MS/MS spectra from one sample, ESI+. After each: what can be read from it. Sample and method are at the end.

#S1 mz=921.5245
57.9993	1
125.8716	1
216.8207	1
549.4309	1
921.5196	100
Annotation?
Tentative composition C40H82NaO21+. This scan alone may not settle the call. Elutes at 297 s.

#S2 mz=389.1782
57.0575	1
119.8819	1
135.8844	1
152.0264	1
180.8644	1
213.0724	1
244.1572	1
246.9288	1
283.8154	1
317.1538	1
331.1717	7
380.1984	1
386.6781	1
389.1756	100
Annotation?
Likely formula C16H30O9 ([M+Na]+, ion C16H30NaO9+). This scan alone may not settle the call. Estimated probability 0.89. Elutes at 298 s.
Annotated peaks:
m/z 213.0724 C8H14NaO5+ (loss of C8H16O4)
m/z 331.1717 C14H28NaO7+ (loss of C2H2O2)
m/z 389.1756 C16H30NaO9+ (precursor)
Ranked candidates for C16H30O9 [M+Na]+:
C=COCCOCCOCCOCCOCCOCCOCC(=O)O: 12%
none of these: 88%

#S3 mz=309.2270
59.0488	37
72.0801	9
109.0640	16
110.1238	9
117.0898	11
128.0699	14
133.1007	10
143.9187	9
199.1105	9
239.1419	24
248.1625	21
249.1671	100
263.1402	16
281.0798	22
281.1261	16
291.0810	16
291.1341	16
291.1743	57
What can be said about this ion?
The ion is C15H33O6+. This scan alone may not settle the call. Elutes at 302 s.

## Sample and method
Source given for the study: environmental samples
Mass spectrometer: LTQ Orbitrap Elite
Material: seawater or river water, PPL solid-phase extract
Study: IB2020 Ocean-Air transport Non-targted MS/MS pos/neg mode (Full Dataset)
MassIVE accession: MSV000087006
